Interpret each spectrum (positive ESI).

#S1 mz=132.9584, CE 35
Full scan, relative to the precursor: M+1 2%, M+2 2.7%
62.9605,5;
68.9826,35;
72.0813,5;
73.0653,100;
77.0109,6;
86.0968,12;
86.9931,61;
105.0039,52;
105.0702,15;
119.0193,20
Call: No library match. No confident formula. Eluted at 380 s.

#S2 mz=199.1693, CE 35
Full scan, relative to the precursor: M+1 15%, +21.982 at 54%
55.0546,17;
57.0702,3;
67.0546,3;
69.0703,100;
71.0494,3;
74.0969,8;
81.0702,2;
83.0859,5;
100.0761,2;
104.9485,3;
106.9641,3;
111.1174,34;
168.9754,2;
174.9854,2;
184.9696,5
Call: C12H23O2+; most likely C12H22O2 as [M+H]+. No structure assigned. Eluted at 379 s.
Assigned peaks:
55.0546 C4H7+ loss of C8H16O2
69.0703 C5H9+ loss of C7H14O2
83.0859 C6H11+ loss of C6H12O2
111.1174 C8H15+ loss of C4H8O2

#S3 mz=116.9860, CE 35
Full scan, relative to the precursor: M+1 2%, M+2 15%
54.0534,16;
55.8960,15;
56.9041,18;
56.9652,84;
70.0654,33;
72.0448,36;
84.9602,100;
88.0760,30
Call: Reads as inorganic or metal-containing ion. This scan alone may not settle the call. Eluted at 377 s.

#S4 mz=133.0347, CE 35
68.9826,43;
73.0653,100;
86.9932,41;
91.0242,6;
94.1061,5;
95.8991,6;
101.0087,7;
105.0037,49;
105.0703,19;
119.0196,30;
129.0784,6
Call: Probably not a sample metabolite as such: magnesium adduct ion, MgC3H9O4+. The spectrum may be mixed. Eluted at 378 s.

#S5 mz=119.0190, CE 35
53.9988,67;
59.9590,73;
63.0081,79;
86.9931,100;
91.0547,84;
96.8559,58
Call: Probably not a sample metabolite as such: magnesium adduct ion, MgC2H7O4+. This scan alone may not settle the call. The spectrum may be mixed. Eluted at 382 s.

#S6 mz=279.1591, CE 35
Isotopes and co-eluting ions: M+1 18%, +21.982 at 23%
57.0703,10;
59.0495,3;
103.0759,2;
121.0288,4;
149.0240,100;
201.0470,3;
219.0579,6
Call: [M+H]+ of C16H22O4; probably Dibutyl phthalate, CCCCOC(=O)c1ccccc1C(=O)OCCCC or a near isomer. Class: Benzene and substituted derivatives. Eluted at 381 s.
Ranked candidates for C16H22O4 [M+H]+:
Dibutyl phthalate, CCCCOC(=O)c1ccccc1C(=O)OCCCC (0.82)
Diisobutyl phthalate, CC(C)COC(=O)c1ccccc1C(=O)OCC(C)C (0.06)
none of these (0.12)
Assigned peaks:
57.0703 C4H9+
121.0288 C7H5O2+ loss of C9H18O2
149.0240 C8H5O3+ loss of C8H18O

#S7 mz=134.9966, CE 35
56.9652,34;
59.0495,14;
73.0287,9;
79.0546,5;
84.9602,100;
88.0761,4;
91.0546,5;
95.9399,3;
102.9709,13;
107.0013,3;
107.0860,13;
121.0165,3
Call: Probably not a sample metabolite as such: calcium adduct ion, CaC2H7O4+. The spectrum may be mixed. Eluted at 380 s.

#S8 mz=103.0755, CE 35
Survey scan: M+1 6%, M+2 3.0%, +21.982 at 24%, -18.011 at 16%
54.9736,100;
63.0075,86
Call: Ion formula probably C5H11O2+. This scan alone may not settle the call. Eluted at 377 s.

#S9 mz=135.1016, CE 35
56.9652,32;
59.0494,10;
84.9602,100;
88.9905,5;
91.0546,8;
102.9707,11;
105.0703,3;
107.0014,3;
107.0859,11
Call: Ion formula probably C6H15O3+. Some main peaks are unassigned, so the spectrum may be mixed. The spectrum may be mixed. Eluted at 378 s.

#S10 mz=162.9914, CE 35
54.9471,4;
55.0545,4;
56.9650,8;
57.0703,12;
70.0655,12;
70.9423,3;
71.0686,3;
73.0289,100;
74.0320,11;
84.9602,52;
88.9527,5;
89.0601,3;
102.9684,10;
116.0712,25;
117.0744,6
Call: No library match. No confident formula. The spectrum may be mixed. Eluted at 378 s.

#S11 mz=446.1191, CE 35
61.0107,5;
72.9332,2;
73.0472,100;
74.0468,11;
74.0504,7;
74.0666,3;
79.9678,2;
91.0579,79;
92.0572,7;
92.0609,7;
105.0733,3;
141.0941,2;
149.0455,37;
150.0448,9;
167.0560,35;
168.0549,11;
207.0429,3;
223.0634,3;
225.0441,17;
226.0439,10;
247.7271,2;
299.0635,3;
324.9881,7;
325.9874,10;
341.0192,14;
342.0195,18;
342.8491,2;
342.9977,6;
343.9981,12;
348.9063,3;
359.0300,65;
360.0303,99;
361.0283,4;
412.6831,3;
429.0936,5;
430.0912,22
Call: Reads as siloxane background ion. Eluted at 379 s.

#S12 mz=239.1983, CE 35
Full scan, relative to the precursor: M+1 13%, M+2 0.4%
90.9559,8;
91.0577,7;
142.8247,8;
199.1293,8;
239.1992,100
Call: Ion formula probably C13H28NaO2+. Another ion of the same compound would help confirm this. Eluted at 377 s.

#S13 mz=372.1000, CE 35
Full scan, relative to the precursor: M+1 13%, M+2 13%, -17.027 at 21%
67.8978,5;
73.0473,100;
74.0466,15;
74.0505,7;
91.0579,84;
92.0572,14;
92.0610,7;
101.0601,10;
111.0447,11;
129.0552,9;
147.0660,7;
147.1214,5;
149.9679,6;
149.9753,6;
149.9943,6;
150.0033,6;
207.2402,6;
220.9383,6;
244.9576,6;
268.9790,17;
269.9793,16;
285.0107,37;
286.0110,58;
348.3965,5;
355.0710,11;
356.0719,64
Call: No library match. No confident formula. Small ions: 147.0660 C6H11O4+, 129.0552 C6H9O3+, 111.0447 C6H7O2+, 101.0601 C5H9O2+. Eluted at 380 s.

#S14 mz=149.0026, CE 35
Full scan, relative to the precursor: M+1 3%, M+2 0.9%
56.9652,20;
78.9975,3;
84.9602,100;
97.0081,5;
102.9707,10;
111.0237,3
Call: Probably not a sample metabolite as such: calcium adduct ion, CaC5H5N2O+. Eluted at 380 s.

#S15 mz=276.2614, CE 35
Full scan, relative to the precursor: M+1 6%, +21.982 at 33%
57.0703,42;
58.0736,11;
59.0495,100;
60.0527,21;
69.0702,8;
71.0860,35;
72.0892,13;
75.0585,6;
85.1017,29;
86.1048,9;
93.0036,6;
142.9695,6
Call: C16H35O3+; most likely C16H34O3 as [M+H]+. No structure assigned. The selected precursor is its M+1 isotope peak. Eluted at 378 s.

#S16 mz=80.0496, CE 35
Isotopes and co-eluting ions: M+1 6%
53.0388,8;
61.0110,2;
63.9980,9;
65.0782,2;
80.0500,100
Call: Ion formula probably C5H6N+. Eluted at 378 s.

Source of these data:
Organism: Vibrio cholerae
Acquired on: Thermo Fusion Orbitrap
Study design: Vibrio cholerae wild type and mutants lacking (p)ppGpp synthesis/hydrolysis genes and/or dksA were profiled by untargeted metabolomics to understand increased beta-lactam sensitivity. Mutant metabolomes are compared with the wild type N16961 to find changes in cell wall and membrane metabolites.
Material: bacterial cells
Method: rp pos
Strain: N16961 background
Project: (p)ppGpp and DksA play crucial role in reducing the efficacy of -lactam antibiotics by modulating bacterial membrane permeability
